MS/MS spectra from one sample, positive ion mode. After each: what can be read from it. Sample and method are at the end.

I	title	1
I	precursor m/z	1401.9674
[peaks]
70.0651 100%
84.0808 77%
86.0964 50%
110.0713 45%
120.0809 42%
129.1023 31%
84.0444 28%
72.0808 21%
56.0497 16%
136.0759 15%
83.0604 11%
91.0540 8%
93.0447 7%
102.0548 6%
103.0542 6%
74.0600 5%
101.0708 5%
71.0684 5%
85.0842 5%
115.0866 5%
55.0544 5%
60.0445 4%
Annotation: Small ions: 129.1023 C6H13N2O+, 120.0809 C8H10N+, 110.0713 C5H8N3+, 86.0964 C5H12N+, 84.0808 C5H10N+, 84.0444 C4H6NO+, 72.0808 C4H10N+, 70.0651 C4H8N+. No confident formula. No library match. Retention time: 5.5 min.

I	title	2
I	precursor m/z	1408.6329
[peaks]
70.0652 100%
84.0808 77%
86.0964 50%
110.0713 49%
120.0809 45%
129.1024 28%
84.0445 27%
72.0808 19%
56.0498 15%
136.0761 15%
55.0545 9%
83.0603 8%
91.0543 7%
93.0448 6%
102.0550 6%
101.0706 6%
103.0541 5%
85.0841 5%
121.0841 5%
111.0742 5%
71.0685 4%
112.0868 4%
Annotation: Small ions: 129.1024 C6H13N2O+, 120.0809 C8H10N+, 110.0713 C5H8N3+, 86.0964 C5H12N+, 84.0808 C5H10N+, 84.0445 C4H6NO+, 72.0808 C4H10N+, 70.0652 C4H8N+. No confident formula. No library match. Retention time: 5.4 min.

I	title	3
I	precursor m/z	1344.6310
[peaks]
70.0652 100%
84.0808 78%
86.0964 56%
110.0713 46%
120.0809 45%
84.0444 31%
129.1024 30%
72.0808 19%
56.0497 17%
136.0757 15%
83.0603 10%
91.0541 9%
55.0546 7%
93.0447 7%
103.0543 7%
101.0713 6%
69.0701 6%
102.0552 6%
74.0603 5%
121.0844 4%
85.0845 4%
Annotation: Small ions: 129.1024 C6H13N2O+, 120.0809 C8H10N+, 110.0713 C5H8N3+, 86.0964 C5H12N+, 84.0808 C5H10N+, 84.0444 C4H6NO+, 72.0808 C4H10N+, 70.0652 C4H8N+. No confident formula. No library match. Retention time: 5.4 min.

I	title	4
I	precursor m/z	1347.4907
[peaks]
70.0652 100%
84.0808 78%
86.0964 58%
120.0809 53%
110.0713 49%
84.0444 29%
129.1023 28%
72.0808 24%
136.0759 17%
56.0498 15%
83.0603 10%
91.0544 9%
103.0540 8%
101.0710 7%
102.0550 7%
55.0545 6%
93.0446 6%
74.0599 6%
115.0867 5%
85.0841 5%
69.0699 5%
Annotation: Small ions: 129.1023 C6H13N2O+, 120.0809 C8H10N+, 110.0713 C5H8N3+, 86.0964 C5H12N+, 84.0808 C5H10N+, 84.0444 C4H6NO+, 72.0808 C4H10N+, 70.0652 C4H8N+. No confident formula. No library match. Retention time: 5.4 min.

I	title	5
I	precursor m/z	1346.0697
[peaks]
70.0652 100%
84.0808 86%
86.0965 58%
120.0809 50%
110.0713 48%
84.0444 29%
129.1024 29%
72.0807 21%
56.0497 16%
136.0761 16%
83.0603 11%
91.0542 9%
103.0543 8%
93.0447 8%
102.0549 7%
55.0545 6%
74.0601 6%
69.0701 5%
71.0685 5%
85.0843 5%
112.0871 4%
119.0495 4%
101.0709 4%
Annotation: Small ions: 129.1024 C6H13N2O+, 120.0809 C8H10N+, 110.0713 C5H8N3+, 86.0965 C5H12N+, 84.0808 C5H10N+, 84.0444 C4H6NO+, 72.0807 C4H10N+, 70.0652 C4H8N+. No confident formula. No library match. Retention time: 5.4 min.

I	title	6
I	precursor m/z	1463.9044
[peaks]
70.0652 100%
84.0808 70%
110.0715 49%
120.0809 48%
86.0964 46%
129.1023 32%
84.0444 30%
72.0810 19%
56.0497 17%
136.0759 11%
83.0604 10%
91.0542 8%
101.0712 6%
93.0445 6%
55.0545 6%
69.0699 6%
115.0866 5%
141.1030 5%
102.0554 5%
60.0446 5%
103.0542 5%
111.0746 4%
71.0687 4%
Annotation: Small ions: 129.1023 C6H13N2O+, 120.0809 C8H10N+, 110.0715 C5H8N3+, 86.0964 C5H12N+, 84.0808 C5H10N+, 84.0444 C4H6NO+, 72.0810 C4H10N+, 70.0652 C4H8N+. No confident formula. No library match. Retention time: 5.5 min.

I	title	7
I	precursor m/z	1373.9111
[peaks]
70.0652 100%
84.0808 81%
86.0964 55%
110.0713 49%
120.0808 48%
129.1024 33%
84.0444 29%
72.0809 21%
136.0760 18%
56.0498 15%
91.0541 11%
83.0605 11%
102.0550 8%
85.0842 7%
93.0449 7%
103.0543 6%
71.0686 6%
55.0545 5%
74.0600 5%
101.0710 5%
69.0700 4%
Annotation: Small ions: 129.1024 C6H13N2O+, 120.0808 C8H10N+, 110.0713 C5H8N3+, 86.0964 C5H12N+, 84.0808 C5H10N+, 84.0444 C4H6NO+, 72.0809 C4H10N+, 70.0652 C4H8N+. No confident formula. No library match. Retention time: 5.5 min.

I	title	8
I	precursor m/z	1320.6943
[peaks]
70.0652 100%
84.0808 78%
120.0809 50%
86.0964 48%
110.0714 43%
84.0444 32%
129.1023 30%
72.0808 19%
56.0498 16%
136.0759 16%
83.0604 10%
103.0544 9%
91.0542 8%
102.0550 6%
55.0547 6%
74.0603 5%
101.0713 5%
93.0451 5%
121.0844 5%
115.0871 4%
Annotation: Small ions: 129.1023 C6H13N2O+, 120.0809 C8H10N+, 110.0714 C5H8N3+, 86.0964 C5H12N+, 84.0808 C5H10N+, 84.0444 C4H6NO+, 72.0808 C4H10N+, 70.0652 C4H8N+. No confident formula. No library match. Retention time: 5.4 min.

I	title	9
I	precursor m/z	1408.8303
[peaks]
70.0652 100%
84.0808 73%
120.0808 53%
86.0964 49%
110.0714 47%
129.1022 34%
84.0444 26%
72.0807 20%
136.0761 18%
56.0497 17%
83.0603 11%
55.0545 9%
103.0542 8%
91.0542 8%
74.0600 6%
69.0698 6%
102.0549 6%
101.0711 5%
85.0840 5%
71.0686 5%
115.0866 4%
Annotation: Small ions: 129.1022 C6H13N2O+, 120.0808 C8H10N+, 110.0714 C5H8N3+, 86.0964 C5H12N+, 84.0808 C5H10N+, 84.0444 C4H6NO+, 72.0807 C4H10N+, 70.0652 C4H8N+. No confident formula. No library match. Retention time: 5.4 min.

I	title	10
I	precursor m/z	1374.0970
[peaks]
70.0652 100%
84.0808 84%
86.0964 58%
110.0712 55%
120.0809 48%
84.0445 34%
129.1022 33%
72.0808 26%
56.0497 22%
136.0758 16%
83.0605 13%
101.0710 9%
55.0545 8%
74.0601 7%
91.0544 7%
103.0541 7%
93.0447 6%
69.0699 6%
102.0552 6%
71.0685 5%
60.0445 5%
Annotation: Small ions: 129.1022 C6H13N2O+, 120.0809 C8H10N+, 110.0712 C5H8N3+, 86.0964 C5H12N+, 84.0808 C5H10N+, 84.0445 C4H6NO+, 72.0808 C4H10N+, 70.0652 C4H8N+. No confident formula. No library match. Retention time: 5.4 min.

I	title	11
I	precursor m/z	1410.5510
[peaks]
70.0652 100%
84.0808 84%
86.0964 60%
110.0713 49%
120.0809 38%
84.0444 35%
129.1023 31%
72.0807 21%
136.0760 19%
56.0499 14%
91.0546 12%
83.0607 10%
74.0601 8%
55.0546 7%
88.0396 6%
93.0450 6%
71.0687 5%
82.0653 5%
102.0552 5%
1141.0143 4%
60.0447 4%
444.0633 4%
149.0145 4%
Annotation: Small ions: 129.1023 C6H13N2O+, 120.0809 C8H10N+, 110.0713 C5H8N3+, 86.0964 C5H12N+, 84.0808 C5H10N+, 84.0444 C4H6NO+, 72.0807 C4H10N+, 70.0652 C4H8N+. No confident formula. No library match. Retention time: 5.5 min.

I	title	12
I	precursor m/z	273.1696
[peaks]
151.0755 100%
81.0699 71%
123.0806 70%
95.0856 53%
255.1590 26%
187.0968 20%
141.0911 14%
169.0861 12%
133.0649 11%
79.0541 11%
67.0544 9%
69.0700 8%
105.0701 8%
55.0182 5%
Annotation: Mass differences fit H2O to 255.1590. Composition C14H25O5+; not identified further. Retention time: 5.5 min.

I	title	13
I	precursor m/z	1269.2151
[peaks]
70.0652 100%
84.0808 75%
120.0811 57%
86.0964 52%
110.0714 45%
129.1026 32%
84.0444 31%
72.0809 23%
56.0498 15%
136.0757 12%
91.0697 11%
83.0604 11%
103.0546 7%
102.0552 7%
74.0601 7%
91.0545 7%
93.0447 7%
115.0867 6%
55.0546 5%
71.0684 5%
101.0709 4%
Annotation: Small ions: 129.1026 C6H13N2O+, 120.0811 C8H10N+, 110.0714 C5H8N3+, 86.0964 C5H12N+, 84.0808 C5H10N+, 84.0444 C4H6NO+, 72.0809 C4H10N+, 70.0652 C4H8N+. No confident formula. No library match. Retention time: 5.4 min.

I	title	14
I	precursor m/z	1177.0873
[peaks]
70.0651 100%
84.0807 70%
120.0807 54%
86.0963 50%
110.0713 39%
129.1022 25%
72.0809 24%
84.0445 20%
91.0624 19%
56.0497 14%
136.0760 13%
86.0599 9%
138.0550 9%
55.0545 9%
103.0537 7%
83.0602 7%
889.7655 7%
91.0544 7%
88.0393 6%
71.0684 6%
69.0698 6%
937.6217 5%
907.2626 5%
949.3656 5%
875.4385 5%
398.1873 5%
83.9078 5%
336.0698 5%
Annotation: Small ions: 129.1022 C6H13N2O+, 120.0807 C8H10N+, 110.0713 C5H8N3+, 86.0963 C5H12N+, 84.0807 C5H10N+, 84.0445 C4H6NO+, 72.0809 C4H10N+, 70.0651 C4H8N+. No confident formula. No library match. Retention time: 5.5 min.

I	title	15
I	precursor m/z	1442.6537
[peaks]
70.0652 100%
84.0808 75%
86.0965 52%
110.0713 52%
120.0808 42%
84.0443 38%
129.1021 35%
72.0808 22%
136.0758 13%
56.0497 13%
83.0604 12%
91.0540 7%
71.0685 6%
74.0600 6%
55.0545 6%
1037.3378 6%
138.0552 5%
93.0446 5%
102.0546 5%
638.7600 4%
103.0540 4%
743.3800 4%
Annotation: Small ions: 129.1021 C6H13N2O+, 120.0808 C8H10N+, 110.0713 C5H8N3+, 86.0965 C5H12N+, 84.0808 C5H10N+, 84.0443 C4H6NO+, 72.0808 C4H10N+, 70.0652 C4H8N+. No confident formula. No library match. Retention time: 5.5 min.

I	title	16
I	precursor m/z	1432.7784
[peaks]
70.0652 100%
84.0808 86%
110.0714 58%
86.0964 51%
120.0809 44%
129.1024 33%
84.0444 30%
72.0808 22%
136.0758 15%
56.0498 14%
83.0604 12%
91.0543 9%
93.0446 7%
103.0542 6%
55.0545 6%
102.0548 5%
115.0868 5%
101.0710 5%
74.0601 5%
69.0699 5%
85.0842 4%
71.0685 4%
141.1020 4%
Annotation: Small ions: 129.1024 C6H13N2O+, 120.0809 C8H10N+, 110.0714 C5H8N3+, 86.0964 C5H12N+, 84.0808 C5H10N+, 84.0444 C4H6NO+, 72.0808 C4H10N+, 70.0652 C4H8N+. No confident formula. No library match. Retention time: 5.5 min.

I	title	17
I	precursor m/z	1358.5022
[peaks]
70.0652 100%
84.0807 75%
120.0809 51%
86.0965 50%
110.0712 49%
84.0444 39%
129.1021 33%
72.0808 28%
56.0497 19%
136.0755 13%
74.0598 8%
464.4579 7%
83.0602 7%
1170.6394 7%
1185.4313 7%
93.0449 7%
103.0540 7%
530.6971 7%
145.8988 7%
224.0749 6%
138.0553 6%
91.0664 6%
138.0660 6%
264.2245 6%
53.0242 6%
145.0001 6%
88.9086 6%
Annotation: Small ions: 129.1021 C6H13N2O+, 120.0809 C8H10N+, 110.0712 C5H8N3+, 86.0965 C5H12N+, 84.0807 C5H10N+, 84.0444 C4H6NO+, 72.0808 C4H10N+, 70.0652 C4H8N+. No confident formula. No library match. Retention time: 5.5 min.

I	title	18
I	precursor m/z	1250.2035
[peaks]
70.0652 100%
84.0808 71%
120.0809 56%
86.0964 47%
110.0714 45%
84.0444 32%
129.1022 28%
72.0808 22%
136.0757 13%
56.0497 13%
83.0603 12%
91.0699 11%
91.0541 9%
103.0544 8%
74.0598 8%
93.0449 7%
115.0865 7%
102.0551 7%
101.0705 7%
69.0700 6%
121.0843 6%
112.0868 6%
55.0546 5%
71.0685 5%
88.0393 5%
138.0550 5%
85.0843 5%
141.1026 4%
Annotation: Small ions: 129.1022 C6H13N2O+, 120.0809 C8H10N+, 110.0714 C5H8N3+, 86.0964 C5H12N+, 84.0808 C5H10N+, 84.0444 C4H6NO+, 72.0808 C4H10N+, 70.0652 C4H8N+. No confident formula. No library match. Retention time: 5.4 min.

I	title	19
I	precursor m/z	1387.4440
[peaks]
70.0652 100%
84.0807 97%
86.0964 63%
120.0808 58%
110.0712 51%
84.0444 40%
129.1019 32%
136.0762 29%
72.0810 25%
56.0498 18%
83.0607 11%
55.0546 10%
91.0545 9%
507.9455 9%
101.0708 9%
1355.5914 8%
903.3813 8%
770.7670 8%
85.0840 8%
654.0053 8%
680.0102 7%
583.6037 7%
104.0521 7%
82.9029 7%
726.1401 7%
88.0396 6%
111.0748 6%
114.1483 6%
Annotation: Small ions: 136.0762 C8H10NO+, 129.1019 C6H13N2O+, 120.0808 C8H10N+, 110.0712 C5H8N3+, 86.0964 C5H12N+, 84.0807 C5H10N+, 84.0444 C4H6NO+, 70.0652 C4H8N+. No confident formula. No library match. Retention time: 5.5 min.

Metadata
Sample origin: Mus musculus
MS platform: Q Exactive
Study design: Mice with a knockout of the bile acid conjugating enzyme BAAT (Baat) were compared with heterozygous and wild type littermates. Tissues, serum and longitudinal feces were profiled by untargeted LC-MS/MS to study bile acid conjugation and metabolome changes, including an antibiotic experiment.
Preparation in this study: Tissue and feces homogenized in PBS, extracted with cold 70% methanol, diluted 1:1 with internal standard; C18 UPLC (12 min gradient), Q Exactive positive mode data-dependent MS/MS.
Extract: 70% methanol
Material: blood serum
Study: BAAT knockout mouse metabolome
